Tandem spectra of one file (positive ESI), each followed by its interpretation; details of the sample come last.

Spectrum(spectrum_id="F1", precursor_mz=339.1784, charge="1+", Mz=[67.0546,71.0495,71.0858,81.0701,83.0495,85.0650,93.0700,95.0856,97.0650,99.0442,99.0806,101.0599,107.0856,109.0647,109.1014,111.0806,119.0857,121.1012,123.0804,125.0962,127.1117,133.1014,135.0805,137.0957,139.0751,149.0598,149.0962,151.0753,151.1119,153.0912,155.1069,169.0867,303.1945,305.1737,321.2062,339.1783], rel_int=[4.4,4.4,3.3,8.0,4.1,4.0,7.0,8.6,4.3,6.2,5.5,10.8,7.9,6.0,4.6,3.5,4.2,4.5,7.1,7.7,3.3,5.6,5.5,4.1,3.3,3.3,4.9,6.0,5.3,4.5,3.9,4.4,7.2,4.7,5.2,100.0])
Likely formula C16H28O6 ([M+Na]+, ion C16H28NaO6+). This ion alone may not settle the call. Estimated probability 0.87. It comes off at 191 s.
Peak formulas, by exact mass: 67.0546 C5H7+ | 71.0495 C4H7O+ | 71.0858 C5H11+ | 81.0701 C6H9+ | 83.0495 C5H7O+ | 85.0650 C5H9O+ | 93.0700 C7H9+ | 95.0856 C7H11+ | 97.0650 C6H9O+ | 99.0442 C5H7O2+ | 99.0806 C6H11O+ | 101.0599 C5H9O2+ | 107.0856 C8H11+ | 109.0647 C7H9O+ | 109.1014 C8H13+ | 111.0806 C7H11O+ | 119.0857 C9H11+ | 121.1012 C9H13+ | 123.0804 C8H11O+ | 125.0962 C8H13O+ | 127.1117 C8H15O+ | 133.1014 C10H13+ | 135.0805 C9H11O+ | 137.0957 C9H13O+ | 139.0751 C8H11O2+ | 149.0598 C9H9O2+ | 149.0962 C10H13O+ | 151.0753 C9H11O2+ | 151.1119 C10H15O+ | 153.0912 C9H13O2+ | 155.1069 C9H15O2+ | 169.0867 C9H13O3+ | 339.1783 C16H28NaO6+ (precursor)

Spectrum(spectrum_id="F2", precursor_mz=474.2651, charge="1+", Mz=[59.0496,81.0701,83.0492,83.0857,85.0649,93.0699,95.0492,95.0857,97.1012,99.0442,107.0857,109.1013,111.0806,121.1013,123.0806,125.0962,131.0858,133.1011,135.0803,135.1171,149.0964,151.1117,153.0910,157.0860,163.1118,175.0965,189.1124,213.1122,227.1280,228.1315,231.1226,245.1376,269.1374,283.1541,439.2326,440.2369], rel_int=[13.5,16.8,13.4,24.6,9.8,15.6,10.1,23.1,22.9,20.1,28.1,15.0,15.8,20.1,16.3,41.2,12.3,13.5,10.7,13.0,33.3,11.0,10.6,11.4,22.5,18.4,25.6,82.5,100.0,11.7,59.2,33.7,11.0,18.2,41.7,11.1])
Fragments with one fitting formula: 135.1171 C10H15+, 133.1011 C10H13+, 131.0858 C10H11+, 121.1013 C9H13+, 109.1013 C8H13+, 107.0857 C8H11+, 97.1012 C7H13+, 95.0857 C7H11+, 93.0699 C7H9+, 83.0857 C6H11+, 81.0701 C6H9+, 59.0496 C3H7O+. It comes off at 191 s.

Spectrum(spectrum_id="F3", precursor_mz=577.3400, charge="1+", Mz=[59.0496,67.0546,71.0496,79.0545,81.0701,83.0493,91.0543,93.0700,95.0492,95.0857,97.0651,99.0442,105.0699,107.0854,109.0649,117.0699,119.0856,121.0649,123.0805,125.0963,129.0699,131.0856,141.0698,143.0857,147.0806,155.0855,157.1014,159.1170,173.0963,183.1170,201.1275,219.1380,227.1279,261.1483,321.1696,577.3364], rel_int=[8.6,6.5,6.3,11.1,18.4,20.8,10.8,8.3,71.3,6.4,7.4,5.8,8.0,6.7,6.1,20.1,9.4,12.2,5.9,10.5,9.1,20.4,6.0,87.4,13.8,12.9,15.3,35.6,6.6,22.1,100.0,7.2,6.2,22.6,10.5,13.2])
Best ion formula, uncertain: C32H49O9+. A better scan would help confirm this. Estimated probability 0.85. It comes off at 191 s.
Peak formulas, by exact mass: 59.0496 C3H7O+ | 67.0546 C5H7+ | 71.0496 C4H7O+ | 79.0545 C6H7+ | 81.0701 C6H9+ | 83.0493 C5H7O+ | 91.0543 C7H7+ | 93.0700 C7H9+ | 95.0492 C6H7O+ | 95.0857 C7H11+ | 97.0651 C6H9O+ | 99.0442 C5H7O2+ | 105.0699 C8H9+ | 107.0854 C8H11+ | 109.0649 C7H9O+ | 117.0699 C9H9+ | 119.0856 C9H11+ | 121.0649 C8H9O+ | 123.0805 C8H11O+ | 125.0963 C8H13O+ | 129.0699 C10H9+ | 131.0856 C10H11+ | 141.0698 C11H9+ | 143.0857 C11H11+ | 147.0806 C10H11O+ | 155.0855 C12H11+ | 157.1014 C12H13+ | 159.1170 C12H15+ | 173.0963 C12H13O+ | 183.1170 C14H15+ | 201.1275 C14H17O+ | 219.1380 C14H19O2+ | 227.1279 C12H19O4+ | 261.1483 C16H21O3+ | 321.1696 C18H25O5+ | 577.3364 C32H49O9+ (precursor)

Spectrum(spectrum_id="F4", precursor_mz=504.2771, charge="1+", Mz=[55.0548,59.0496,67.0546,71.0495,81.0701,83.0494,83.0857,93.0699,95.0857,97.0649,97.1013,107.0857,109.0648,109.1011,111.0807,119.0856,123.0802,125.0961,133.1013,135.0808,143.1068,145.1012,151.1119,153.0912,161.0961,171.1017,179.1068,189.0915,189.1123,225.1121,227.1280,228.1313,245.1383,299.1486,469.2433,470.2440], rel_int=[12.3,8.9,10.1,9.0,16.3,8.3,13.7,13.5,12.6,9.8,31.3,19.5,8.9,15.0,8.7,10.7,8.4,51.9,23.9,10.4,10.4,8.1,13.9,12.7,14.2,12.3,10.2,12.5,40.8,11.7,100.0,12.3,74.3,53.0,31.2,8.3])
Best ion formula, uncertain: C24H42NO10+. A better scan would help confirm this. Estimated probability 0.58. It comes off at 192 s.
Peak formulas, by exact mass: 55.0548 C4H7+ | 59.0496 C3H7O+ | 67.0546 C5H7+ | 71.0495 C4H7O+ | 81.0701 C6H9+ | 83.0494 C5H7O+ | 83.0857 C6H11+ | 93.0699 C7H9+ | 95.0857 C7H11+ | 97.0649 C6H9O+ | 97.1013 C7H13+ | 107.0857 C8H11+ | 109.0648 C7H9O+ | 109.1011 C8H13+ | 111.0807 C7H11O+ | 119.0856 C9H11+ | 123.0802 C8H11O+ | 125.0961 C8H13O+ | 133.1013 C10H13+ | 135.0808 C9H11O+ | 143.1068 C8H15O2+ | 145.1012 C11H13+ | 151.1119 C10H15O+ | 153.0912 C9H13O2+ | 161.0961 C11H13O+ | 171.1017 C9H15O3+ | 179.1068 C11H15O2+ | 189.0915 C12H13O2+ | 189.1123 C9H17O4+ | 225.1121 C12H17O4+ | 227.1280 C12H19O4+ | 245.1383 C12H21O5+ | 299.1486 C15H23O6+ | 469.2433 C24H37O9+ loss of H2O + NH3

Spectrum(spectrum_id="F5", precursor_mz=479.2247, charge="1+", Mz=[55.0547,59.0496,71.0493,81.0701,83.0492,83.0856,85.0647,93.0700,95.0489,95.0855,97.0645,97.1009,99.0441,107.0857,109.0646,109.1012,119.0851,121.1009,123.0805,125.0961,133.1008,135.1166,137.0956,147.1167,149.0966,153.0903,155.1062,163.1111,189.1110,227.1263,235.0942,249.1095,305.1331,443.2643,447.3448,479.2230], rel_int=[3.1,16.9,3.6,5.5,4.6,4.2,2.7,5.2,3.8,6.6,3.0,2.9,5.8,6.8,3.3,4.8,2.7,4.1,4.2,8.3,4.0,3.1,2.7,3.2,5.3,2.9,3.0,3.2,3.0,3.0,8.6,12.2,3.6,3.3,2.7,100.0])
Best ion formula, uncertain: C23H36NaO9+. This ion alone may not settle the call. Estimated probability 0.66. It comes off at 192 s.
Peak formulas, by exact mass: 55.0547 C4H7+ | 59.0496 C3H7O+ | 71.0493 C4H7O+ | 81.0701 C6H9+ | 83.0492 C5H7O+ | 83.0856 C6H11+ | 85.0647 C5H9O+ | 93.0700 C7H9+ | 95.0489 C6H7O+ | 95.0855 C7H11+ | 97.0645 C6H9O+ | 97.1009 C7H13+ | 99.0441 C5H7O2+ | 107.0857 C8H11+ | 109.0646 C7H9O+ | 109.1012 C8H13+ | 119.0851 C9H11+ | 121.1009 C9H13+ | 123.0805 C8H11O+ | 125.0961 C8H13O+ | 133.1008 C10H13+ | 135.1166 C10H15+ | 137.0956 C9H13O+ | 147.1167 C11H15+ | 149.0966 C10H13O+ | 153.0903 C9H13O2+ | 155.1062 C9H15O2+ | 163.1111 C11H15O+ | 227.1263 C10H20NaO4+ | 235.0942 C11H16NaO4+ | 249.1095 C12H18NaO4+ | 479.2230 C23H36NaO9+ (precursor)

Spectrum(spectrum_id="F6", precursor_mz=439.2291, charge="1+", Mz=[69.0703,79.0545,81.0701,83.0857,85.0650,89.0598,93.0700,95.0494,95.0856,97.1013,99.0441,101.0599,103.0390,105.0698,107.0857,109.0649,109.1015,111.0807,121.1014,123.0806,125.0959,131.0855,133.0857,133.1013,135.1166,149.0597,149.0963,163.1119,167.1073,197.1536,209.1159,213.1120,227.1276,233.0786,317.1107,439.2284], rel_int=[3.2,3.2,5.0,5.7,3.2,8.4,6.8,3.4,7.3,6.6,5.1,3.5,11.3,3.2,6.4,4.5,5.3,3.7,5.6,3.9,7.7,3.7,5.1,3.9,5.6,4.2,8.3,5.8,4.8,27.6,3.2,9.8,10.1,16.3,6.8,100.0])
Best ion formula, uncertain: C21H36NaO8+. A better scan would help confirm this. Estimated probability 0.77. It comes off at 192 s.
Peak formulas, by exact mass: 69.0703 C5H9+ | 79.0545 C6H7+ | 81.0701 C6H9+ | 83.0857 C6H11+ | 85.0650 C5H9O+ | 89.0598 C4H9O2+ | 93.0700 C7H9+ | 95.0494 C6H7O+ | 95.0856 C7H11+ | 97.1013 C7H13+ | 99.0441 C5H7O2+ | 101.0599 C5H9O2+ | 103.0390 C4H7O3+ | 105.0698 C8H9+ | 107.0857 C8H11+ | 109.0649 C7H9O+ | 109.1015 C8H13+ | 111.0807 C7H11O+ | 121.1014 C9H13+ | 123.0806 C8H11O+ | 125.0959 C8H13O+ | 131.0855 C10H11+ | 133.0857 C6H13O3+ | 133.1013 C10H13+ | 135.1166 C10H15+ | 149.0597 C9H9O2+ | 149.0963 C10H13O+ | 163.1119 C11H15O+ | 167.1073 C10H15O2+ | 197.1536 C12H21O2+ | 209.1159 C10H18NaO3+ | 213.1120 C11H17O4+ | 227.1276 C12H19O4+ | 233.0786 C11H14NaO4+ | 439.2284 C21H36NaO8+ (precursor)

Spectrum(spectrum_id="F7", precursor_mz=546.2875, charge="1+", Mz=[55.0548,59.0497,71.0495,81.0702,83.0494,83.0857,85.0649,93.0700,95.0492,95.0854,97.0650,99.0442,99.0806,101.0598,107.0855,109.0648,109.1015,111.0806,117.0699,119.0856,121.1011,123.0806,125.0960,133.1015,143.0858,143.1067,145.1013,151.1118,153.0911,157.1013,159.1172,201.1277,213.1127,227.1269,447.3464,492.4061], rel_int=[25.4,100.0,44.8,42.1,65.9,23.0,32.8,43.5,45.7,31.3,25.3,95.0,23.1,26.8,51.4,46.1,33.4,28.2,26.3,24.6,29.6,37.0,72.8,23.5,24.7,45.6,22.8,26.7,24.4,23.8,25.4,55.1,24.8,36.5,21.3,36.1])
Best ion formula, uncertain: C26H44NO11+. This spectrum alone may not be enough to confirm it. Estimated probability 0.54. It comes off at 193 s.
Peak formulas, by exact mass: 55.0548 C4H7+ | 59.0497 C3H7O+ | 71.0495 C4H7O+ | 81.0702 C6H9+ | 83.0494 C5H7O+ | 83.0857 C6H11+ | 85.0649 C5H9O+ | 93.0700 C7H9+ | 95.0492 C6H7O+ | 95.0854 C7H11+ | 97.0650 C6H9O+ | 99.0442 C5H7O2+ | 99.0806 C6H11O+ | 101.0598 C5H9O2+ | 107.0855 C8H11+ | 109.0648 C7H9O+ | 109.1015 C8H13+ | 111.0806 C7H11O+ | 117.0699 C9H9+ | 119.0856 C9H11+ | 121.1011 C9H13+ | 123.0806 C8H11O+ | 125.0960 C8H13O+ | 133.1015 C10H13+ | 143.0858 C11H11+ | 143.1067 C8H15O2+ | 145.1013 C11H13+ | 151.1118 C10H15O+ | 153.0911 C9H13O2+ | 157.1013 C12H13+ | 159.1172 C12H15+ | 201.1277 C14H17O+ | 213.1127 C11H17O4+ | 227.1269 C12H19O4+

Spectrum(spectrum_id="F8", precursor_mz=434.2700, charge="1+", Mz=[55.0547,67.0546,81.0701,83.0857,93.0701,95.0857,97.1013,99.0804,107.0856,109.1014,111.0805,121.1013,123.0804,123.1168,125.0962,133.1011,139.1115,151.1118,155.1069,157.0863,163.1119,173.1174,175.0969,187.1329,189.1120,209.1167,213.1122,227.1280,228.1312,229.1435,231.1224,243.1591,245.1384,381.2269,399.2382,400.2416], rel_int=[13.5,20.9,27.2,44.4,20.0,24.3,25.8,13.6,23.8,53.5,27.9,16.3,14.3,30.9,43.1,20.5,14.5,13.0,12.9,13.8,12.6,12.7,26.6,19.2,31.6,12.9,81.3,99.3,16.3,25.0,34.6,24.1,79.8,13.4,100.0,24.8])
Fragments with one fitting formula: 133.1011 C10H13+, 123.1168 C9H15+, 121.1013 C9H13+, 109.1014 C8H13+, 107.0856 C8H11+, 97.1013 C7H13+, 95.0857 C7H11+, 93.0701 C7H9+, 83.0857 C6H11+, 81.0701 C6H9+, 67.0546 C5H7+, 55.0547 C4H7+. It comes off at 193 s.

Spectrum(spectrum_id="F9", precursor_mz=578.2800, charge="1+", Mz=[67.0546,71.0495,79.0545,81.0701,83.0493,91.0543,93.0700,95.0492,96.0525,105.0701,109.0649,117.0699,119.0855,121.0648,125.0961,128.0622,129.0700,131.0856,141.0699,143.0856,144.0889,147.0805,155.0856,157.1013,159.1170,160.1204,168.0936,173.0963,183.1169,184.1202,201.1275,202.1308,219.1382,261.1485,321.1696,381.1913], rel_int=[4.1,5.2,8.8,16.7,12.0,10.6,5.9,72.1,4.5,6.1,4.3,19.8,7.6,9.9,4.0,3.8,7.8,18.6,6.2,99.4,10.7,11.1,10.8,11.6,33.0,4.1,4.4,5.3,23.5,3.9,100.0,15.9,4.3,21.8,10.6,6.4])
Likely formula C26H40O13 ([M+NH4]+, ion C26H44NO13+). Estimated probability 0.88. It comes off at 193 s.
Peak formulas, by exact mass: 67.0546 C5H7+ | 71.0495 C4H7O+ | 79.0545 C6H7+ | 81.0701 C6H9+ | 83.0493 C5H7O+ | 91.0543 C7H7+ | 93.0700 C7H9+ | 95.0492 C6H7O+ | 105.0701 C8H9+ | 109.0649 C7H9O+ | 117.0699 C9H9+ | 119.0855 C9H11+ | 121.0648 C8H9O+ | 125.0961 C8H13O+ | 129.0700 C10H9+ | 131.0856 C10H11+ | 141.0699 C11H9+ | 143.0856 C11H11+ | 147.0805 C10H11O+ | 155.0856 C12H11+ | 157.1013 C12H13+ | 159.1170 C12H15+ | 173.0963 C12H13O+ | 183.1169 C14H15+ | 201.1275 C14H17O+ | 219.1382 C14H19O2+ | 261.1485 C16H21O3+ | 321.1696 C18H25O5+ | 381.1913 C20H29O7+

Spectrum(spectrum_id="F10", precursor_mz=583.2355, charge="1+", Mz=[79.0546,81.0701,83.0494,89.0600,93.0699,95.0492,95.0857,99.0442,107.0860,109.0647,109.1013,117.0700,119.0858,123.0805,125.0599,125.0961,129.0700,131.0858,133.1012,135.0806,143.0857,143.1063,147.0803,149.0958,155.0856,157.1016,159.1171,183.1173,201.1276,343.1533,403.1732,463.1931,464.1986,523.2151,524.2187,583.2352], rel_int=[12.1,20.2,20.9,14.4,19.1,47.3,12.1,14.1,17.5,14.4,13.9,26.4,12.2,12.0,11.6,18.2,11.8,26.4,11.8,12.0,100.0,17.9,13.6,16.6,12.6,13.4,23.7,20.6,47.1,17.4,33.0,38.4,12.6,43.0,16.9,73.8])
Best ion formula, uncertain: C26H40NaO13+. Estimated probability 0.74. It comes off at 194 s.
Peak formulas, by exact mass: 79.0546 C6H7+ | 81.0701 C6H9+ | 83.0494 C5H7O+ | 89.0600 C4H9O2+ | 93.0699 C7H9+ | 95.0492 C6H7O+ | 95.0857 C7H11+ | 99.0442 C5H7O2+ | 107.0860 C8H11+ | 109.0647 C7H9O+ | 109.1013 C8H13+ | 117.0700 C9H9+ | 119.0858 C9H11+ | 123.0805 C8H11O+ | 125.0599 C7H9O2+ | 125.0961 C8H13O+ | 129.0700 C10H9+ | 131.0858 C10H11+ | 133.1012 C10H13+ | 135.0806 C9H11O+ | 143.0857 C11H11+ | 143.1063 C8H15O2+ | 147.0803 C10H11O+ | 149.0958 C10H13O+ | 155.0856 C12H11+ | 157.1016 C12H13+ | 159.1171 C12H15+ | 183.1173 C14H15+ | 201.1276 C14H17O+ | 343.1533 C18H24NaO5+ | 403.1732 C20H28NaO7+ | 463.1931 C22H32NaO9+ | 523.2151 C24H36NaO11+ loss of C2H4O2 | 583.2352 C26H40NaO13+ (precursor)

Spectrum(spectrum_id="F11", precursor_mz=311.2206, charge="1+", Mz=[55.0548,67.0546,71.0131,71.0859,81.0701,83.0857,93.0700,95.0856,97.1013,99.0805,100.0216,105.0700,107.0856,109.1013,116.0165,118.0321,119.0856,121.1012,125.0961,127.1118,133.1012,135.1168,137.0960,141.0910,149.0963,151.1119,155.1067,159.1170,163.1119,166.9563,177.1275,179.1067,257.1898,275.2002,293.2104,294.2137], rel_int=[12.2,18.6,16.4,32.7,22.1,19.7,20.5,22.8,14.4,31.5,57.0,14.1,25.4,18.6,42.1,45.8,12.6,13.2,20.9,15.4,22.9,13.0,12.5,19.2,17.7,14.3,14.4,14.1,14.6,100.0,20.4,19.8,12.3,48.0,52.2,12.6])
The ion is C18H31O4+. A better scan would help confirm this. Estimated probability 0.97. It comes off at 194 s.
Peak formulas, by exact mass: 55.0548 C4H7+ | 67.0546 C5H7+ | 71.0131 C3H3O2+ | 71.0859 C5H11+ | 81.0701 C6H9+ | 83.0857 C6H11+ | 93.0700 C7H9+ | 95.0856 C7H11+ | 97.1013 C7H13+ | 99.0805 C6H11O+ | 105.0700 C8H9+ | 107.0856 C8H11+ | 109.1013 C8H13+ | 119.0856 C9H11+ | 121.1012 C9H13+ | 125.0961 C8H13O+ | 127.1118 C8H15O+ | 133.1012 C10H13+ | 135.1168 C10H15+ | 137.0960 C9H13O+ | 141.0910 C8H13O2+ | 149.0963 C10H13O+ | 151.1119 C10H15O+ | 155.1067 C9H15O2+ | 159.1170 C12H15+ | 163.1119 C11H15O+ | 177.1275 C12H17O+ | 179.1067 C11H15O2+ | 257.1898 C18H25O+ loss of 3 H2O | 275.2002 C18H27O2+ loss of 2 H2O | 293.2104 C18H29O3+ loss of H2O

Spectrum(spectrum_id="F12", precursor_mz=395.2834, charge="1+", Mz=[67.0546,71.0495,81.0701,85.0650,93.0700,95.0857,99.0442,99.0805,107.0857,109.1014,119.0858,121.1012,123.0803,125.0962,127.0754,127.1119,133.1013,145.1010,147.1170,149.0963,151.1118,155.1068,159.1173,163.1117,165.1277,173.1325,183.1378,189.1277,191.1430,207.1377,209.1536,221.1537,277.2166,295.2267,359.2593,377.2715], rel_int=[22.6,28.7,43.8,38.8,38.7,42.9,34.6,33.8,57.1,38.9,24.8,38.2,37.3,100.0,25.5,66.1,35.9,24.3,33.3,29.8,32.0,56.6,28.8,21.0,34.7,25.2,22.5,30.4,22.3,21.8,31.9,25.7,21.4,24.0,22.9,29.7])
Mass differences fit H2O to 377.2715. Fragments with one fitting formula: 173.1325 C13H17+, 159.1173 C12H15+, 147.1170 C11H15+, 145.1010 C11H13+, 133.1013 C10H13+, 121.1012 C9H13+, 119.0858 C9H11+, 109.1014 C8H13+, 107.0857 C8H11+, 95.0857 C7H11+, 93.0700 C7H9+, 81.0701 C6H9+, 71.0495 C4H7O+, 67.0546 C5H7+. Candidate ion formulas, none certain: C20H43O5S+ (score 0.35, explains 100%). It comes off at 194 s.

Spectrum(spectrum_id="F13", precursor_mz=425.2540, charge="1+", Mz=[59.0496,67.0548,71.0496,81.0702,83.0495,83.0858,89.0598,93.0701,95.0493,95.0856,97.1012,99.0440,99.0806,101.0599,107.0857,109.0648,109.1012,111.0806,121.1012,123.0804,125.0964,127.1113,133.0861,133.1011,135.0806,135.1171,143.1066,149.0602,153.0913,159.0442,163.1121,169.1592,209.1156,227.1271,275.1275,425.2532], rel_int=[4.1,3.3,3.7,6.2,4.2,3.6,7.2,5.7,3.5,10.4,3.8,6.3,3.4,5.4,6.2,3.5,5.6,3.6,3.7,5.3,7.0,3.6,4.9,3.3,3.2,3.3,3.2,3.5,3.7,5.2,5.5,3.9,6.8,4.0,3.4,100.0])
Best ion formula, uncertain: C21H38NaO7+. A better scan would help confirm this. Estimated probability 0.66. It comes off at 195 s.
Peak formulas, by exact mass: 59.0496 C3H7O+ | 67.0548 C5H7+ | 71.0496 C4H7O+ | 81.0702 C6H9+ | 83.0495 C5H7O+ | 83.0858 C6H11+ | 89.0598 C4H9O2+ | 93.0701 C7H9+ | 95.0493 C6H7O+ | 95.0856 C7H11+ | 97.1012 C7H13+ | 99.0440 C5H7O2+ | 99.0806 C6H11O+ | 101.0599 C5H9O2+ | 107.0857 C8H11+ | 109.0648 C7H9O+ | 109.1012 C8H13+ | 111.0806 C7H11O+ | 121.1012 C9H13+ | 123.0804 C8H11O+ | 125.0964 C8H13O+ | 127.1113 C8H15O+ | 133.0861 C6H13O3+ | 133.1011 C10H13+ | 135.0806 C9H11O+ | 135.1171 C10H15+ | 143.1066 C8H15O2+ | 149.0602 C9H9O2+ | 153.0913 C9H13O2+ | 159.0442 C10H7O2+ | 163.1121 C11H15O+ | 169.1592 C11H21O+ | 209.1156 C10H18NaO3+ | 227.1271 C12H19O4+ | 425.2532 C21H38NaO7+ (precursor)

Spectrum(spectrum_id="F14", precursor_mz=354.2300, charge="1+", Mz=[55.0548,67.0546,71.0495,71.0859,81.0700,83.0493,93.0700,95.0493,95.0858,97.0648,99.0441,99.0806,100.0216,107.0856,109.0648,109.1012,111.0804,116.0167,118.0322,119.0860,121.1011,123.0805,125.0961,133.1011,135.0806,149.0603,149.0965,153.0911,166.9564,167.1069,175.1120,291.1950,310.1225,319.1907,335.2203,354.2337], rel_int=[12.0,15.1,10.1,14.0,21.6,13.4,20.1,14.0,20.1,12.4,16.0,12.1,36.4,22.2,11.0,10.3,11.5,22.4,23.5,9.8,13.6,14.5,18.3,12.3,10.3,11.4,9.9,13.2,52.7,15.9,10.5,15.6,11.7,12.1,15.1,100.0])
Best ion formula, uncertain: C19H32NO5+. This spectrum alone may not be enough to confirm it. Estimated probability 0.68. It comes off at 195 s.
Peak formulas, by exact mass: 55.0548 C4H7+ | 67.0546 C5H7+ | 71.0495 C4H7O+ | 71.0859 C5H11+ | 81.0700 C6H9+ | 83.0493 C5H7O+ | 93.0700 C7H9+ | 95.0493 C6H7O+ | 95.0858 C7H11+ | 97.0648 C6H9O+ | 99.0441 C5H7O2+ | 99.0806 C6H11O+ | 107.0856 C8H11+ | 109.0648 C7H9O+ | 109.1012 C8H13+ | 111.0804 C7H11O+ | 119.0860 C9H11+ | 121.1011 C9H13+ | 123.0805 C8H11O+ | 125.0961 C8H13O+ | 133.1011 C10H13+ | 135.0806 C9H11O+ | 149.0603 C9H9O2+ | 149.0965 C10H13O+ | 153.0911 C9H13O2+ | 167.1069 C10H15O2+ | 175.1120 C12H15O+ | 291.1950 C18H27O3+ loss of CH5NO2 | 319.1907 C19H27O4+ loss of H2O + NH3

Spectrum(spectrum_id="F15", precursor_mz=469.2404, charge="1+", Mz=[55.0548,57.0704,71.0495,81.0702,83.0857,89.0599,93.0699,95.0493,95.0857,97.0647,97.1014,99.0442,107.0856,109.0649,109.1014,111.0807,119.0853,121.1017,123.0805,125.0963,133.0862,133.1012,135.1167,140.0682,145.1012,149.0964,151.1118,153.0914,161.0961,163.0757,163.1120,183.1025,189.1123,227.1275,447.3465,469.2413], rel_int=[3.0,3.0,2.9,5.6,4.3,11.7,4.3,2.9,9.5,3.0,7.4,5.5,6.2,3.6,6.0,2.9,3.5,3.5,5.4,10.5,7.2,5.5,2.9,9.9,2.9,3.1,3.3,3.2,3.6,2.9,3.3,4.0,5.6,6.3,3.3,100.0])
Best ion formula, uncertain: C22H38NaO9+. Estimated probability 0.65. It comes off at 195 s.
Peak formulas, by exact mass: 55.0548 C4H7+ | 57.0704 C4H9+ | 71.0495 C4H7O+ | 81.0702 C6H9+ | 83.0857 C6H11+ | 89.0599 C4H9O2+ | 93.0699 C7H9+ | 95.0493 C6H7O+ | 95.0857 C7H11+ | 97.0647 C6H9O+ | 97.1014 C7H13+ | 99.0442 C5H7O2+ | 107.0856 C8H11+ | 109.0649 C7H9O+ | 109.1014 C8H13+ | 111.0807 C7H11O+ | 119.0853 C9H11+ | 121.1017 C9H13+ | 123.0805 C8H11O+ | 125.0963 C8H13O+ | 133.0862 C6H13O3+ | 133.1012 C10H13+ | 135.1167 C10H15+ | 145.1012 C11H13+ | 149.0964 C10H13O+ | 151.1118 C10H15O+ | 153.0914 C9H13O2+ | 161.0961 C11H13O+ | 163.0757 C10H11O2+ | 163.1120 C11H15O+ | 183.1025 C10H15O3+ | 189.1123 C9H17O4+ | 227.1275 C12H19O4+ | 469.2413 C22H38NaO9+ (precursor)

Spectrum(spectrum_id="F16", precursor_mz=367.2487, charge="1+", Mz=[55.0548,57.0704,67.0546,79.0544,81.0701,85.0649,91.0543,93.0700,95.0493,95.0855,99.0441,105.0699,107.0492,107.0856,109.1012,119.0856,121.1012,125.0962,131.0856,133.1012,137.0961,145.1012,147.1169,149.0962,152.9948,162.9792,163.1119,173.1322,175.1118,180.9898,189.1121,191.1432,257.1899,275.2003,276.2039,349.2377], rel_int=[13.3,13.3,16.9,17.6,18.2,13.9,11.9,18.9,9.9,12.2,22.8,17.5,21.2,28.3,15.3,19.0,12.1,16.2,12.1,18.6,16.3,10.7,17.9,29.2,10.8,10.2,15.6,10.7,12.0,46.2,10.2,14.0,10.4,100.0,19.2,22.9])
Tentatively the lipid MG 18:4;O (C21H34O5, [M+H]+). Estimated probability 0.68. It comes off at 196 s.
Peak formulas, by exact mass: 55.0548 C4H7+ | 57.0704 C4H9+ | 67.0546 C5H7+ | 79.0544 C6H7+ | 81.0701 C6H9+ | 85.0649 C5H9O+ | 91.0543 C7H7+ | 93.0700 C7H9+ | 95.0493 C6H7O+ | 95.0855 C7H11+ | 99.0441 C5H7O2+ | 105.0699 C8H9+ | 107.0492 C7H7O+ | 107.0856 C8H11+ | 109.1012 C8H13+ | 119.0856 C9H11+ | 121.1012 C9H13+ | 125.0962 C8H13O+ | 131.0856 C10H11+ | 133.1012 C10H13+ | 137.0961 C9H13O+ | 145.1012 C11H13+ | 147.1169 C11H15+ | 149.0962 C10H13O+ | 163.1119 C11H15O+ | 173.1322 C13H17+ | 175.1118 C12H15O+ | 189.1121 C9H17O4+ | 191.1432 C13H19O+ | 257.1899 C18H25O+ | 275.2003 C18H27O2+ loss of C3H8O3 | 349.2377 C21H33O4+ loss of H2O

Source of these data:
Source: Homo sapiens
Mass spectrometer: Q Exactive
Material: feces
Time: day 1
Method: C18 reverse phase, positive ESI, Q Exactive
Extract: ethanol-water (9:1)
